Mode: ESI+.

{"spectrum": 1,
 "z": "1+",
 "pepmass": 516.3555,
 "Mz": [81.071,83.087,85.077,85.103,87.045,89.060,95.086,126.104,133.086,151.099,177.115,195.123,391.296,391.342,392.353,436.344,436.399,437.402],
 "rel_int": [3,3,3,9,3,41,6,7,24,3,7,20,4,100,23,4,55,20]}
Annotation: Best ion formula, uncertain: C24H54NO8S+. The call may need more than this one scan. (p = 0.63). Elutes at 6.0 min.
Assigned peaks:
- 391.342 = C22H47O5+ (C2H7NO3S lost)
- 195.123 = C8H19O5+
- 95.086 = C7H11+
- 89.060 = C4H9O2+

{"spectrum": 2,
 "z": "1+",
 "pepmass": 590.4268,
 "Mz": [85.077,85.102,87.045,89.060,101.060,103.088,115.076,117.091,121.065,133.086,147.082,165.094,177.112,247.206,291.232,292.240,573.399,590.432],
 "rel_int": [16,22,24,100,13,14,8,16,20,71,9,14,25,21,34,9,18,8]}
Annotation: [M+NH4]+ of C31H56O9; a weak lead is CCCCCCCCCc1ccc(OCCOCCOCCOCCOCCOCCOCCOCCO)cc1 or something close to it. Likely class: Phenol ethers. (p = 0.52). Elutes at 6.0 min.
Ranked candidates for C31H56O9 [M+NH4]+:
- CCCCCCCCCc1ccc(OCCOCCOCCOCCOCCOCCOCCOCCO)cc1: 30%
- CCCCCCC(C)(C)c1ccc(OCCOCCOCCOCCOCCOCCOCCOCCO)cc1: 20%
- none of these: 50%
Assigned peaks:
- 590.432 = precursor
- 573.399 = C31H57O9+ (NH3 lost)
- 291.232 = C19H31O2+
- 247.206 = C17H27O+
- 121.065 = C8H9O+
- 117.091 = C6H13O2+
- 115.076 = C6H11O2+
- 101.060 = C5H9O2+
- 87.045 = C4H7O2+
- 85.102 = C6H13+

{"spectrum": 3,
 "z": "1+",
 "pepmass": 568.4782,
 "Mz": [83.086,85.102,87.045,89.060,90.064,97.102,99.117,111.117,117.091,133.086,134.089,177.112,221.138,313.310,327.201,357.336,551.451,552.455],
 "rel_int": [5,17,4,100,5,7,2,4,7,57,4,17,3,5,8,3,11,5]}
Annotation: [M+NH4]+ of C30H62O8; a weak lead is CCCCCCCCCCCCCCCCOCCOCCOCCOCCOCCOCCOCCO or something close to it. (p = 0.70). Elutes at 6.0 min.
Ranked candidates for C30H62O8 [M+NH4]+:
- CCCCCCCCCCCCCCCCOCCOCCOCCOCCOCCOCCOCCO: 70%
- none of these: 30%
Assigned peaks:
- 551.451 = C30H63O8+ (NH3 lost)
- 327.201 = C14H31O8+
- 117.091 = C6H13O2+
- 97.102 = C7H13+
- 87.045 = C4H7O2+
- 85.102 = C6H13+
- 83.086 = C6H11+

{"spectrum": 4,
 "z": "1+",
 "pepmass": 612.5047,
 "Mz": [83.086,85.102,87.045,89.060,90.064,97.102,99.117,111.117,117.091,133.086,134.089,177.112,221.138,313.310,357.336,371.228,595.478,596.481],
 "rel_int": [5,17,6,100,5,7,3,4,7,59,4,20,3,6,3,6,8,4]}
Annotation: [M+NH4]+ of C32H66O9; a weak lead is CCCCCCCCCCCCCCCCOCCOCCOCCOCCOCCOCCOCCOCCO or something close to it. (p = 0.54). Elutes at 6.0 min.
Ranked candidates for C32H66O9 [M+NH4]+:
- CCCCCCCCCCCCCCCCOCCOCCOCCOCCOCCOCCOCCOCCO: 54%
- none of these: 46%
Assigned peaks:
- 595.478 = C32H67O9+ (NH3 lost)
- 371.228 = C16H35O9+
- 313.310 = C20H41O2+
- 117.091 = C6H13O2+
- 97.102 = C7H13+
- 87.045 = C4H7O2+
- 85.102 = C6H13+
- 83.086 = C6H11+

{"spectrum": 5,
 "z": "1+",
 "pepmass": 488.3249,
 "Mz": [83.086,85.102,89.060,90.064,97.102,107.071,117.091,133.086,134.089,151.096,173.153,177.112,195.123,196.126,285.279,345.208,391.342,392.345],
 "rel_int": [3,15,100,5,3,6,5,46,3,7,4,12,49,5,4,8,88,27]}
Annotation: Likely CCCCCCCCCCCCCCOCCOCCOCCOCCOS(=O)(=O)O or a close isomer (C22H46O8S, [M+NH4]+). (p = 0.73). Elutes at 6.0 min.
Ranked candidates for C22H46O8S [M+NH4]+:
- CCCCCCCCCCCCCCOCCOCCOCCOCCOS(=O)(=O)O: 73%
- none of these: 27%
Assigned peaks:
- 391.342 = C22H47O5+ (H3NO3S lost)
- 195.123 = C8H19O5+
- 177.112 = C8H17O4+
- 151.096 = C6H15O4+
- 117.091 = C6H13O2+
- 107.071 = C4H11O3+
- 89.060 = C4H9O2+
- 85.102 = C6H13+

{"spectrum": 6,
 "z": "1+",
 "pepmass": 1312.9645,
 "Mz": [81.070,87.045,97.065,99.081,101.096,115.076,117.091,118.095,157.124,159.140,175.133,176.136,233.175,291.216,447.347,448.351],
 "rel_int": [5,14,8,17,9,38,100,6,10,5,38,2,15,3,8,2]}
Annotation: Tentatively CC(O)COC(C)COC(C)COC(C)COC(C)COC(C)COC(C)COC(C)COC(C)COC(C)COC(C)COC(C)COC(C)COC(C)COC(C)COC(C)COC(C)COC(C)COC(C)COC(C)COC(C)COC(C)CO (C66H134O23, [M+NH4]+). (p = 0.64). Elutes at 6.0 min.
Ranked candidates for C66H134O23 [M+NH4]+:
- CC(O)COC(C)COC(C)COC(C)COC(C)COC(C)COC(C)COC(C)COC(C)COC(C)COC(C)COC(C)COC(C)COC(C)COC(C)COC(C)COC(C)COC(C)COC(C)COC(C)COC(C)COC(C)CO: 64%
- none of these: 36%
Assigned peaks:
- 447.347 = C28H47O4+
- 233.175 = C12H25O4+
- 175.133 = C9H19O3+
- 117.091 = C6H13O2+
- 115.076 = C6H11O2+
- 101.096 = C6H13O+
- 99.081 = C6H11O+
- 97.065 = C6H9O+
- 87.045 = C4H7O2+
- 81.070 = C6H9+

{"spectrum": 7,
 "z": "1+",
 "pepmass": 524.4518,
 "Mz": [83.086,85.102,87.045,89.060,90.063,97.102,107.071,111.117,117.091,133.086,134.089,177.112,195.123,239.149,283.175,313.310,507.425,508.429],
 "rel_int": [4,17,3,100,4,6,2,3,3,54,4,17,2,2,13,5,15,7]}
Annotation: [M+NH4]+ of C28H58O7; a weak lead is CCCCCCCCCCCCCCCCOCCOCCOCCOCCOCCOCCO or something close to it. Likely class: Organooxygen compounds. (p = 0.57). Elutes at 6.0 min.
Ranked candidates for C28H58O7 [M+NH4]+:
- CCCCCCCCCCCCCCCCOCCOCCOCCOCCOCCOCCO: 57%
- none of these: 43%
Assigned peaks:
- 507.425 = C28H59O7+ (NH3 lost)
- 283.175 = C12H27O7+
- 97.102 = C7H13+
- 85.102 = C6H13+
- 83.086 = C6H11+

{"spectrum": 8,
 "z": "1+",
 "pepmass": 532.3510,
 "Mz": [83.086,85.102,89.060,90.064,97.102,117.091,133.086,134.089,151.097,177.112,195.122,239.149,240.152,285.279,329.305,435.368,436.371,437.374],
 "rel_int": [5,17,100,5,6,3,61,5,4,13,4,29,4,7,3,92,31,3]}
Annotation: [M+NH4]+ of C24H50O9S; a weak lead is CCCCCCCCCCCCCCOCCOCCOCCOCCOCCOS(=O)(=O)O or something close to it. Likely class: Organic sulfuric acids and derivatives. (p = 0.59). Elutes at 6.0 min.
Ranked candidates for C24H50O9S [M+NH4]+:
- CCCCCCCCCCCCCCOCCOCCOCCOCCOCCOS(=O)(=O)O: 59%
- none of these: 41%
Assigned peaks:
- 435.368 = C24H51O6+ (H3NO3S lost)
- 285.279 = C18H37O2+
- 239.149 = C10H23O6+
- 177.112 = C8H17O4+
- 151.097 = C6H15O4+
- 97.102 = C7H13+
- 89.060 = C4H9O2+
- 85.102 = C6H13+
- 83.086 = C6H11+

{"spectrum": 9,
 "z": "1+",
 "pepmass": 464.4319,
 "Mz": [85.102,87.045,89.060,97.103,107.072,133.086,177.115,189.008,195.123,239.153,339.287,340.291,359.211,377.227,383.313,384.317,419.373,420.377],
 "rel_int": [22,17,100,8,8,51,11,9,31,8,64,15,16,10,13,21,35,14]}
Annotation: Low-mass fragments fit 89.060 C4H9O2+, 87.045 C4H7O2+, 85.102 C6H13+. Possible markers: 89.060 (polyethylene glycol unit). Elutes at 6.0 min.

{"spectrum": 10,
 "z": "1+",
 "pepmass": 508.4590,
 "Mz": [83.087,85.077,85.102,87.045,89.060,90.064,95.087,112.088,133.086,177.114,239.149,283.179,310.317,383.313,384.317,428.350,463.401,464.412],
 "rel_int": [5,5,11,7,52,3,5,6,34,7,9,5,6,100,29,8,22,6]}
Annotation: Best ion formula, uncertain: C28H62NO6+. A better scan would help confirm this. Elutes at 6.1 min.

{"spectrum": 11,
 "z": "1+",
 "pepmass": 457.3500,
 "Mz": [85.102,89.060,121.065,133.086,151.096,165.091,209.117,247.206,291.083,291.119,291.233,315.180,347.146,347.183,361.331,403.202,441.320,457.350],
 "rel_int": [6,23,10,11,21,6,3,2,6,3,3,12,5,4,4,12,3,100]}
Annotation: [M+Na]+ of C24H50O6; a weak lead is CCCCCCCCCCCCCCOCCOCCOCCOCCOCCO or something close to it. Likely class: Organooxygen compounds. This ion alone may not settle the call. (p = 0.50). Elutes at 6.1 min.
Assigned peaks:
- 457.350 = precursor
- 441.320 = C23H46NaO6+ (CH4 lost)
- 361.331 = C21H45O4+ (C3H5NaO2 lost)
- 315.180 = C14H28NaO6+ (C10H22 lost)
- 247.206 = C17H27O+
- 165.091 = C10H13O2+
- 151.096 = C6H15O4+
- 121.065 = C8H9O+
- 85.102 = C6H13+

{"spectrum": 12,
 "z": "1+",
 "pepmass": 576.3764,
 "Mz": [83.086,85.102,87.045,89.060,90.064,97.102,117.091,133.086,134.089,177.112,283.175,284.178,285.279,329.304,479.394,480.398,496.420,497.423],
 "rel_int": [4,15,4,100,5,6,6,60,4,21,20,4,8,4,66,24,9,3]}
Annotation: [M+NH4]+ of C26H54O10S; a weak lead is CCCCCCCCCCCCCCOCCOCCOCCOCCOCCOCCOS(=O)(=O)O or something close to it. Likely class: Organic sulfuric acids and derivatives. (p = 0.54). Elutes at 6.1 min.
Ranked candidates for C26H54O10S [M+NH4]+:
- CCCCCCCCCCCCCCOCCOCCOCCOCCOCCOCCOS(=O)(=O)O: 54%
- none of these: 46%
Assigned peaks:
- 479.394 = C26H55O7+ (H3NO3S lost)
- 285.279 = C18H37O2+
- 283.175 = C12H27O7+
- 177.112 = C8H17O4+
- 117.091 = C6H13O2+
- 97.102 = C7H13+
- 89.060 = C4H9O2+
- 85.102 = C6H13+

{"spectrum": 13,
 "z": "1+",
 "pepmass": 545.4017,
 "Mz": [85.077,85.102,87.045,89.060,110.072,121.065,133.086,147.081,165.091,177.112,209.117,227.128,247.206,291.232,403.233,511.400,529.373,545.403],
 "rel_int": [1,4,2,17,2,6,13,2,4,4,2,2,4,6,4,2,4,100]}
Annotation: Best ion formula, uncertain: C28H58NaO8+. This ion alone may not settle the call. (p = 0.67). Elutes at 6.1 min.
Assigned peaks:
- 545.403 = precursor
- 529.373 = C27H54NaO8+ (CH4 lost)
- 291.232 = C19H31O2+
- 247.206 = C17H27O+
- 227.128 = C12H19O4+
- 209.117 = C12H17O3+
- 165.091 = C10H13O2+
- 147.081 = C10H11O+
- 121.065 = C8H9O+
- 87.045 = C4H7O2+
- 85.102 = C6H13+

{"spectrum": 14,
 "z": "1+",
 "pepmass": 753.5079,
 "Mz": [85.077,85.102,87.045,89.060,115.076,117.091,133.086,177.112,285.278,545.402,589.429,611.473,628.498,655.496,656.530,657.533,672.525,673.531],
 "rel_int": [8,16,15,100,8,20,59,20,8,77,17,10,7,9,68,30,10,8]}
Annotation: Low-mass fragments fit 117.091 C6H13O2+, 115.076 C6H11O2+, 89.060 C4H9O2+, 87.045 C4H7O2+, 85.102 C6H13+, 85.077 C4H9N2+. Possible markers: 89.060 (polyethylene glycol unit). Elutes at 6.1 min.

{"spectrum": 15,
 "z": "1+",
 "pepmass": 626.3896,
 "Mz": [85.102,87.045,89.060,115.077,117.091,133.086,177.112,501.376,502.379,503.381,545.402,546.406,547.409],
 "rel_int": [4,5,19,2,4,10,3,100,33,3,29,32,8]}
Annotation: Low-mass fragments fit 89.060 C4H9O2+. Possible markers: 89.060 (polyethylene glycol unit). Elutes at 6.1 min.

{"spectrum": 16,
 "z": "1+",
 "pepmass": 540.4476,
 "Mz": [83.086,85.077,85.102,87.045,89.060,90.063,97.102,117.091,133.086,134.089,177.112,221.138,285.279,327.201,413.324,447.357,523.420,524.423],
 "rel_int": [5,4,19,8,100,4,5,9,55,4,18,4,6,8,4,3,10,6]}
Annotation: [M+NH4]+ of C28H58O8; a weak lead is CCCCCCCCCCCCCCOCCOCCOCCOCCOCCOCCOCCO or something close to it. Likely class: Organooxygen compounds. (p = 0.52). Elutes at 6.1 min.
Ranked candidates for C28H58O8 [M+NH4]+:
- CCCCCCCCCCCCCCOCCOCCOCCOCCOCCOCCOCCO: 52%
- none of these: 48%
Assigned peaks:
- 523.420 = C28H59O8+ (NH3 lost)
- 327.201 = C14H31O8+
- 285.279 = C18H37O2+
- 117.091 = C6H13O2+
- 97.102 = C7H13+
- 87.045 = C4H7O2+
- 85.102 = C6H13+
- 83.086 = C6H11+

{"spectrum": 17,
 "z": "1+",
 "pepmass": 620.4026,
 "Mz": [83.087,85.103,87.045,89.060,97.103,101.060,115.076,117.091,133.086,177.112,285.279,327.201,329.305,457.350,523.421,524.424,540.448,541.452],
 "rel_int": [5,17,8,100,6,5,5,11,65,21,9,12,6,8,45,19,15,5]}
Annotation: Likely CCCCCCCCCCCCCCOCCOCCOCCOCCOCCOCCOCCOS(=O)(=O)O or a close isomer (C28H58O11S, [M+NH4]+). Likely class: Organic sulfuric acids and derivatives. (p = 0.71). Elutes at 6.1 min.
Ranked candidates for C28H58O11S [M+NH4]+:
- CCCCCCCCCCCCCCOCCOCCOCCOCCOCCOCCOCCOS(=O)(=O)O: 71%
- none of these: 29%
Assigned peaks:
- 523.421 = C28H59O8+ (H3NO3S lost)
- 329.305 = C20H41O3+
- 327.201 = C14H31O8+
- 285.279 = C18H37O2+
- 177.112 = C8H17O4+
- 117.091 = C6H13O2+
- 115.076 = C6H11O2+
- 101.060 = C5H9O2+
- 89.060 = C4H9O2+
- 87.045 = C4H7O2+

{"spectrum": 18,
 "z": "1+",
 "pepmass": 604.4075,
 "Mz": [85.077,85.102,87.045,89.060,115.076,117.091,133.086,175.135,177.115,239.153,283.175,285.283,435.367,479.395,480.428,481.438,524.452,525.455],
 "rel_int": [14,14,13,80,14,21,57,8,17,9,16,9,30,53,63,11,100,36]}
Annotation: Neutral losses: SO3 to 524.452. Low-mass fragments fit 117.091 C6H13O2+, 115.076 C6H11O2+, 89.060 C4H9O2+, 85.102 C6H13+. Possible markers: 89.060 (polyethylene glycol unit). Elutes at 6.1 min.

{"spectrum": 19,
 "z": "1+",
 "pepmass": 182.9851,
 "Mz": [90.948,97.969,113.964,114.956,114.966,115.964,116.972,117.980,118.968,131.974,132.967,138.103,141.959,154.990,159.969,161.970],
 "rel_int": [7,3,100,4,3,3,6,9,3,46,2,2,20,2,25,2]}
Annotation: Reads as inorganic or metal-containing ion. (p = 0.80). Elutes at 6.1 min.

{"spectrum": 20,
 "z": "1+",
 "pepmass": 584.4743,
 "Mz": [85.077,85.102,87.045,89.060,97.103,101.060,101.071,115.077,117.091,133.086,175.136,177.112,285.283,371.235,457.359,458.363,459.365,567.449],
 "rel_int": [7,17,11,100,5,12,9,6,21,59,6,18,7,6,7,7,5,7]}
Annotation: [M+NH4]+ of C30H62O9; a weak lead is CCCCCCCCCCCCCCOCCOCCOCCOCCOCCOCCOCCOCCO or something close to it. Likely class: Organooxygen compounds. (p = 0.62). Elutes at 6.1 min.
Ranked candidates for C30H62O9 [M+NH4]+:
- CCCCCCCCCCCCCCOCCOCCOCCOCCOCCOCCOCCOCCO: 62%
- none of these: 38%
Assigned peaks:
- 567.449 = C30H63O9+ (NH3 lost)
- 177.112 = C8H17O4+
- 117.091 = C6H13O2+
- 101.060 = C5H9O2+
- 89.060 = C4H9O2+
- 87.045 = C4H7O2+
- 85.102 = C6H13+

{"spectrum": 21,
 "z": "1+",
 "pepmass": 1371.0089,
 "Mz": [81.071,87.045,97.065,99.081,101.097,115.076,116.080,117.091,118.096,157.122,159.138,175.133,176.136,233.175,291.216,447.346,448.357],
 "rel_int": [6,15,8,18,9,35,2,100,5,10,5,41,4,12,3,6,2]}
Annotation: [M+NH4]+ of C69H140O24, probably CC(O)COC(C)COC(C)COC(C)COC(C)COC(C)COC(C)COC(C)COC(C)COC(C)COC(C)COC(C)COC(C)COC(C)COC(C)COC(C)COC(C)COC(C)COC(C)COC(C)COC(C)COC(C)COC(C)CO. (p = 0.72). Elutes at 6.1 min.
Ranked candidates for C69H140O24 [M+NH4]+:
- CC(O)COC(C)COC(C)COC(C)COC(C)COC(C)COC(C)COC(C)COC(C)COC(C)COC(C)COC(C)COC(C)COC(C)COC(C)COC(C)COC(C)COC(C)COC(C)COC(C)COC(C)COC(C)COC(C)CO: 72%
- none of these: 28%
Assigned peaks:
- 447.346 = C28H47O4+
- 233.175 = C12H25O4+
- 175.133 = C9H19O3+
- 159.138 = C9H19O2+
- 157.122 = C9H17O2+
- 117.091 = C6H13O2+
- 115.076 = C6H11O2+
- 101.097 = C6H13O+
- 99.081 = C6H11O+
- 97.065 = C6H9O+
- 87.045 = C4H7O2+
- 81.071 = C6H9+

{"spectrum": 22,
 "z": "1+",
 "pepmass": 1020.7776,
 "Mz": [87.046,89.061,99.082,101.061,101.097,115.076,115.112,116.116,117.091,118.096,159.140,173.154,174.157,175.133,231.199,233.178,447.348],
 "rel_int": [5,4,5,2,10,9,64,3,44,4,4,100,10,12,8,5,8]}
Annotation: Best ion formula, uncertain: C52H110NO17+. (p = 0.64). Elutes at 6.1 min.
Ranked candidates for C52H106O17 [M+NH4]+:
- CCCCOCC(C)OCC(C)OCC(C)OCC(C)OCC(C)OCC(C)OCC(C)OCC(C)OCC(C)OCC(C)OCC(C)OCC(C)OCC(C)OCC(C)OCC(C)OCC(C)O: 48%
- none of these: 52%
Assigned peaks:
- 447.348 = C28H47O4+
- 175.133 = C9H19O3+
- 173.154 = C10H21O2+
- 117.091 = C6H13O2+
- 115.112 = C7H15O+
- 115.076 = C6H11O2+
- 101.097 = C6H13O+

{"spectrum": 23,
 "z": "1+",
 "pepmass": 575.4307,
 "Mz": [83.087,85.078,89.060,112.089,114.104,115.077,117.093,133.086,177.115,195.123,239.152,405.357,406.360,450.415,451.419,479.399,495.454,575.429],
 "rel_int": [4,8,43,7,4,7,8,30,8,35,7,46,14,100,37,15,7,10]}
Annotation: Low-mass fragments fit 89.060 C4H9O2+. Possible markers: 89.060 (polyethylene glycol unit). Elutes at 6.2 min.

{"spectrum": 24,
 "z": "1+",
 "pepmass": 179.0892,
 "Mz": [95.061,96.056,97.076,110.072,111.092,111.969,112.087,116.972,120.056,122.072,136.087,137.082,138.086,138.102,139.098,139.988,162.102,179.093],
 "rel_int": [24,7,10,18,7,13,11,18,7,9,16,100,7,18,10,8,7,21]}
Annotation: Low-mass fragments fit 139.098 C6H11N4+, 111.092 C6H11N2+, 110.072 C5H8N3+, 97.076 C5H9N2+, 95.061 C5H7N2+. Possible markers: 110.072 (histidine immonium). Elutes at 6.2 min.

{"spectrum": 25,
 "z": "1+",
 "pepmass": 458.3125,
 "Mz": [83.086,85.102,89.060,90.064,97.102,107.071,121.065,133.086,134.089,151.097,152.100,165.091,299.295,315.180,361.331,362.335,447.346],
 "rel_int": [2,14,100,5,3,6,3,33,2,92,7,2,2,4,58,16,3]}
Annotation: Likely 2-[2-(2-pentadecoxyethoxy)ethoxy]ethyl hydrogen sulfate, CCCCCCCCCCCCCCCOCCOCCOCCOS(=O)(=O)O or a close isomer (C21H44O7S, [M+NH4]+). (p = 0.71). Elutes at 6.2 min.
Ranked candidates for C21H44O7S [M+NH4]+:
- 2-[2-(2-pentadecoxyethoxy)ethoxy]ethyl hydrogen sulfate, CCCCCCCCCCCCCCCOCCOCCOCCOS(=O)(=O)O: 71%
- none of these: 29%
Assigned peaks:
- 361.331 = C21H45O4+ (H3NO3S lost)
- 151.097 = C6H15O4+
- 107.071 = C4H11O3+
- 89.060 = C4H9O2+
- 85.102 = C6H13+

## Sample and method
Listed for the study as a whole: Homo sapiens, environmental samples
Instrument: Orbitrap (Q-Exactive)
Preparation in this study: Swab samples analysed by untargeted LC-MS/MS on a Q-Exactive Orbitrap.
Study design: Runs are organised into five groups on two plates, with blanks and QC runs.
This injection: material: swab
Accession: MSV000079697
